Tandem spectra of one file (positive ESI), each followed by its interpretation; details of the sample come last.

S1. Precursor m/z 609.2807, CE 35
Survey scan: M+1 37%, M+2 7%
intense: 397.232 [C20H33N2O6+] 398.258 448.236 449.205 [C26H29N2O5+] 578.274 | moderate: 195.053 196.096 [C10H14NO3+] 236.114 [C9H18NO6+] 365.211 366.171 [C22H24NO4+] 368.249 369.222 436.253 437.260 [C30H33N2O+] 577.224 | faint: 435.392 592.326 593.334
Assignment: [M+H]+ of C33H40N2O9; best candidate, uncertain: Reserpine, COC(=O)C1C2CC3c4[nH]c5cc(OC)ccc5c4CCN3CC2CC(OC(=O)c2cc(OC)c(OC)c(OC)c2)C1OC. This scan alone may not settle the call. Estimated probability 0.52. Observed at 28.0 min.
Candidates for C33H40N2O9 [M+H]+, with the chance of each: 0.52 Reserpine, COC(=O)C1C2CC3c4[nH]c5cc(OC)ccc5c4CCN3CC2CC(OC(=O)c2cc(OC)c(OC)c(OC)c2)C1OC; 0.06 Methoserpidine, COC(=O)C1C2CC3c4[nH]c5ccc(OC)cc5c4CCN3CC2CC(OC(=O)c2cc(OC)c(OC)c(OC)c2)C1OC; 0.42 none of these

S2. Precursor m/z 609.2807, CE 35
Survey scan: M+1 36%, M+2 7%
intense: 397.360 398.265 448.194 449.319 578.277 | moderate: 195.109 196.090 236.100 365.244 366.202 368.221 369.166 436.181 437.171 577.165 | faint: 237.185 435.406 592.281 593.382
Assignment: Ion formula probably C33H41N2O9+. This scan alone may not settle the call. Observed at 28.1 min.

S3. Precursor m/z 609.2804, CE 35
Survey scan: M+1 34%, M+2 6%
intense: 397.170 398.259 448.201 449.239 578.295 | moderate: 195.029 [C9H7O5+] 196.185 236.185 [C11H26NO4+] 365.207 [C19H29N2O5+] 366.257 368.172 [C18H26NO7+] 369.336 436.300 437.151 577.482 592.181 | faint: 174.122 237.139 435.401 593.293
Assignment: [M+H]+ of C33H40N2O9; best candidate, uncertain: Reserpine, COC(=O)C1C2CC3c4[nH]c5cc(OC)ccc5c4CCN3CC2CC(OC(=O)c2cc(OC)c(OC)c(OC)c2)C1OC. This scan alone may not settle the call. Estimated probability 0.58. Observed at 28.2 min.
Candidates for C33H40N2O9 [M+H]+, with the chance of each: 0.58 Reserpine, COC(=O)C1C2CC3c4[nH]c5cc(OC)ccc5c4CCN3CC2CC(OC(=O)c2cc(OC)c(OC)c(OC)c2)C1OC; 0.05 Methoserpidine, COC(=O)C1C2CC3c4[nH]c5ccc(OC)cc5c4CCN3CC2CC(OC(=O)c2cc(OC)c(OC)c(OC)c2)C1OC; 0.37 none of these

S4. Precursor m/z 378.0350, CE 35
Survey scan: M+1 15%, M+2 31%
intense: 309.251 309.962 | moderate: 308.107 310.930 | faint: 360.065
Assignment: Reads as inorganic or metal-containing ion. This scan alone may not settle the call. Estimated probability 0.78. Observed at 28.2 min.

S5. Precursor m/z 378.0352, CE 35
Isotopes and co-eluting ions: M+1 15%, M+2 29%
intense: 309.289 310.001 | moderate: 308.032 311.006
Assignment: Reads as inorganic or metal-containing ion. This scan alone may not settle the call. Estimated probability 0.78. Observed at 28.1 min.

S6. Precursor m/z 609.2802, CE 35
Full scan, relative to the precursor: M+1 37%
intense: 397.183 398.241 448.190 [C30H26NO3+] 449.201 578.247 | moderate: 195.047 196.163 236.185 [C11H26NO4+] 365.188 366.267 368.261 369.245 436.357 437.177 [C22H29O9+] 577.391 | faint: 237.233 561.258 592.205
Assignment: [M+H]+ of C33H40N2O9; best candidate, uncertain: Reserpine, COC(=O)C1C2CC3c4[nH]c5cc(OC)ccc5c4CCN3CC2CC(OC(=O)c2cc(OC)c(OC)c(OC)c2)C1OC. This scan alone may not settle the call. Estimated probability 0.58. Observed at 28.2 min.
Candidates for C33H40N2O9 [M+H]+, with the chance of each: 0.58 Reserpine, COC(=O)C1C2CC3c4[nH]c5cc(OC)ccc5c4CCN3CC2CC(OC(=O)c2cc(OC)c(OC)c(OC)c2)C1OC; 0.05 Methoserpidine, COC(=O)C1C2CC3c4[nH]c5ccc(OC)cc5c4CCN3CC2CC(OC(=O)c2cc(OC)c(OC)c(OC)c2)C1OC; 0.37 none of these

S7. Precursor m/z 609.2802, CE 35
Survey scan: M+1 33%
intense: 397.192 398.209 [C27H28NO2+] 448.226 [C31H30NO2+] 449.255 578.265 | moderate: 195.069 196.021 236.218 365.214 366.202 368.201 [C26H26NO+] 369.299 436.266 437.196 577.179 | faint: 174.147 224.191 434.317 435.375 592.285 593.348
Assignment: [M+H]+ of C33H40N2O9; best candidate, uncertain: Reserpine, COC(=O)C1C2CC3c4[nH]c5cc(OC)ccc5c4CCN3CC2CC(OC(=O)c2cc(OC)c(OC)c(OC)c2)C1OC. This scan alone may not settle the call. Estimated probability 0.52. Observed at 28.1 min.
Candidates for C33H40N2O9 [M+H]+, with the chance of each: 0.52 Reserpine, COC(=O)C1C2CC3c4[nH]c5cc(OC)ccc5c4CCN3CC2CC(OC(=O)c2cc(OC)c(OC)c(OC)c2)C1OC; 0.06 Methoserpidine, COC(=O)C1C2CC3c4[nH]c5ccc(OC)cc5c4CCN3CC2CC(OC(=O)c2cc(OC)c(OC)c(OC)c2)C1OC; 0.42 none of these

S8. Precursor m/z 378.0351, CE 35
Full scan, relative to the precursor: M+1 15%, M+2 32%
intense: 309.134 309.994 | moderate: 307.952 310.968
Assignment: Reads as inorganic or metal-containing ion. This scan alone may not settle the call. Estimated probability 0.78. Observed at 28.0 min.

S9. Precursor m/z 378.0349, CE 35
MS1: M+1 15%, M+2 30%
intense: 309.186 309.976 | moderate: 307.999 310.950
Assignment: Reads as inorganic or metal-containing ion. Estimated probability 0.80. Observed at 28.0 min.

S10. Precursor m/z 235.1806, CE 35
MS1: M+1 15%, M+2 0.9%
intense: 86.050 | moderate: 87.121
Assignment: Ion formula probably C14H23N2O+. Some main peaks are unassigned, so the spectrum may be mixed. Observed at 28.0 min.

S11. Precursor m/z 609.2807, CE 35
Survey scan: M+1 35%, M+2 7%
intense: 397.222 398.229 448.186 449.194 578.267 | moderate: 195.079 [C14H11O+] 196.111 [C14H14N+] 236.127 [C13H18NO3+] 365.200 [C26H25N2+] 366.217 368.341 369.329 436.222 437.211 577.436 | faint: 592.339
Assignment: [M+H]+ of C33H40N2O9; best candidate, uncertain: Reserpine, COC(=O)C1C2CC3c4[nH]c5cc(OC)ccc5c4CCN3CC2CC(OC(=O)c2cc(OC)c(OC)c(OC)c2)C1OC. This scan alone may not settle the call. Estimated probability 0.52. Observed at 28.0 min.
Candidates for C33H40N2O9 [M+H]+, with the chance of each: 0.52 Reserpine, COC(=O)C1C2CC3c4[nH]c5cc(OC)ccc5c4CCN3CC2CC(OC(=O)c2cc(OC)c(OC)c(OC)c2)C1OC; 0.06 Methoserpidine, COC(=O)C1C2CC3c4[nH]c5ccc(OC)cc5c4CCN3CC2CC(OC(=O)c2cc(OC)c(OC)c(OC)c2)C1OC; 0.42 none of these

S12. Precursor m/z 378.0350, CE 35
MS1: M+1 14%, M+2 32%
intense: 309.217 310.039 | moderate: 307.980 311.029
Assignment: Reads as inorganic or metal-containing ion. This scan alone may not settle the call. Estimated probability 0.78. Observed at 28.1 min.

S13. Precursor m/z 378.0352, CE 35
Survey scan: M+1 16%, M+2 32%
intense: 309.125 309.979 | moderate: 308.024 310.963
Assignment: Reads as inorganic or metal-containing ion. This scan alone may not settle the call. Estimated probability 0.78. Observed at 28.0 min.

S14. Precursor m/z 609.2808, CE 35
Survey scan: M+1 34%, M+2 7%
intense: 397.191 398.231 [C24H32NO4+] 448.149 449.199 578.229 | moderate: 195.048 [C6H11O7+] 196.132 [C11H18NO2+] 236.200 [C15H26NO+] 365.256 366.260 368.083 369.210 436.261 [C31H34NO+] 437.198 [C26H29O6+] 577.216 | faint: 237.242 592.161 593.284
Assignment: [M+H]+ of C33H40N2O9; best candidate, uncertain: Reserpine, COC(=O)C1C2CC3c4[nH]c5cc(OC)ccc5c4CCN3CC2CC(OC(=O)c2cc(OC)c(OC)c(OC)c2)C1OC. This scan alone may not settle the call. Estimated probability 0.52. Observed at 28.2 min.
Candidates for C33H40N2O9 [M+H]+, with the chance of each: 0.52 Reserpine, COC(=O)C1C2CC3c4[nH]c5cc(OC)ccc5c4CCN3CC2CC(OC(=O)c2cc(OC)c(OC)c(OC)c2)C1OC; 0.04 Methoserpidine, COC(=O)C1C2CC3c4[nH]c5ccc(OC)cc5c4CCN3CC2CC(OC(=O)c2cc(OC)c(OC)c(OC)c2)C1OC; 0.44 none of these

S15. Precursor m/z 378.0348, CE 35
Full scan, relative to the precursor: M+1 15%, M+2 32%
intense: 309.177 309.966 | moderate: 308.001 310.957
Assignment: Reads as inorganic or metal-containing ion. Estimated probability 0.80. Observed at 28.2 min.

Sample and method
Listed for the study as a whole: Jatropha curcas, blank sample
Mass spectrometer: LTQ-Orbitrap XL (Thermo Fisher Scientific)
Run details: dev stage: stage 4; organism: Jatropha curcas; isolate: KDRI2022_SE15_JC0004; tissue: fruit
Dataset: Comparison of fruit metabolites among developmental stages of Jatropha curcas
